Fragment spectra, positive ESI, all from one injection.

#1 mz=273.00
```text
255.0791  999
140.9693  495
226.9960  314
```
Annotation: Likely inorganic or metal-containing ion. A better scan would help confirm this. Estimated probability 0.78. Elutes at 3.4 min.

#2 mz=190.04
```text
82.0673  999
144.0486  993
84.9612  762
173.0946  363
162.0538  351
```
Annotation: Likely inorganic or metal-containing ion. A better scan would help confirm this. Estimated probability 0.78. Elutes at 3.4 min.

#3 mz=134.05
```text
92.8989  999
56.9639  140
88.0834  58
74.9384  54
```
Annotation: Likely inorganic or metal-containing ion. A better scan would help confirm this. Estimated probability 0.78. Elutes at 3.4 min.

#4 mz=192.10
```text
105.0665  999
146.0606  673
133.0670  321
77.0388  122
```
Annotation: Likely inorganic or metal-containing ion. A better scan would help confirm this. Estimated probability 0.78. The spectrum may be mixed. Elutes at 3.4 min.

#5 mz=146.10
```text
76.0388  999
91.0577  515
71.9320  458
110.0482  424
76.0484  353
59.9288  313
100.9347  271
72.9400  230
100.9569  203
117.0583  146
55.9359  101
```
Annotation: Likely inorganic or metal-containing ion. A better scan would help confirm this. Estimated probability 0.78. Elutes at 3.4 min.

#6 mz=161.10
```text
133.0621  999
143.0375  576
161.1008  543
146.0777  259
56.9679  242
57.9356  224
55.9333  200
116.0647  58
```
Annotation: Likely inorganic or metal-containing ion. A better scan would help confirm this. Estimated probability 0.78. Elutes at 3.4 min.

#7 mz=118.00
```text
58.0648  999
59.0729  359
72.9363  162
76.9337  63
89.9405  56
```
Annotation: Likely inorganic or metal-containing ion. A better scan would help confirm this. Estimated probability 0.78. Elutes at 3.4 min.

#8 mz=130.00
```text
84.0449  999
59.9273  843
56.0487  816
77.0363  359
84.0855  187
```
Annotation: Likely inorganic or metal-containing ion. A better scan would help confirm this. Estimated probability 0.78. Elutes at 3.4 min.

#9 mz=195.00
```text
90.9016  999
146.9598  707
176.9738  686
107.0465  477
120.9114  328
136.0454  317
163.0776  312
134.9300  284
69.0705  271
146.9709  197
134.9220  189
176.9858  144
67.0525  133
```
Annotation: Likely inorganic or metal-containing ion. A better scan would help confirm this. Estimated probability 0.78. Elutes at 3.4 min.

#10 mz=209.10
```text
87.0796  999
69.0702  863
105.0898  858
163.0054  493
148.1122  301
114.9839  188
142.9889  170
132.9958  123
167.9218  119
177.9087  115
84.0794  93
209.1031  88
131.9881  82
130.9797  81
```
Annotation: Likely inorganic or metal-containing ion. A better scan would help confirm this. Estimated probability 0.78. The spectrum may be mixed. Elutes at 3.4 min.

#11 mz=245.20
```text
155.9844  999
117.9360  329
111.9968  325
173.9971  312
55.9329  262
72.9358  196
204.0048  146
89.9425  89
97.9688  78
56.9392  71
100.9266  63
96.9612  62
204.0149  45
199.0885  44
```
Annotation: Likely inorganic or metal-containing ion. A better scan would help confirm this. Estimated probability 0.78. Elutes at 3.4 min.

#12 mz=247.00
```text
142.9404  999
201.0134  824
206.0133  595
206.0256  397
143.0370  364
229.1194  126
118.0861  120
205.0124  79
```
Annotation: Likely inorganic or metal-containing ion. A better scan would help confirm this. Estimated probability 0.78. Elutes at 3.4 min.

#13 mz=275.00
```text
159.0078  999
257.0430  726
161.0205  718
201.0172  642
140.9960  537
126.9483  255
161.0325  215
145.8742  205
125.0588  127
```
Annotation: Likely inorganic or metal-containing ion. A better scan would help confirm this. Estimated probability 0.78. Elutes at 3.5 min.

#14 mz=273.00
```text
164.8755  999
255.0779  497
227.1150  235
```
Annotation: Likely inorganic or metal-containing ion. A better scan would help confirm this. Estimated probability 0.78. The spectrum may be mixed. Elutes at 3.5 min.

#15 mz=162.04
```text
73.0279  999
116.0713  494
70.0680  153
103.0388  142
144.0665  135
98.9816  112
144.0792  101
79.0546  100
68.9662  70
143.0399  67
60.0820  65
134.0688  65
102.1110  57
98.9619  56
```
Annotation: Fragments with one fitting formula: 103.0388 C4H7O3+, 73.0279 C3H5O2+. The spectrum may be mixed. Elutes at 3.5 min.

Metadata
Species: Mus musculus
Mass spectrometer: ABI Sciex 5600 TripleTOF
Preparation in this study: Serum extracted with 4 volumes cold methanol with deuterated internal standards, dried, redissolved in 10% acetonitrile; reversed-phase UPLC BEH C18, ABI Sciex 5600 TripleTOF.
Genotype: Ahr heterozygous (Ahr+/-)
Material: serum
Treatment: none (chow diet)
Sample: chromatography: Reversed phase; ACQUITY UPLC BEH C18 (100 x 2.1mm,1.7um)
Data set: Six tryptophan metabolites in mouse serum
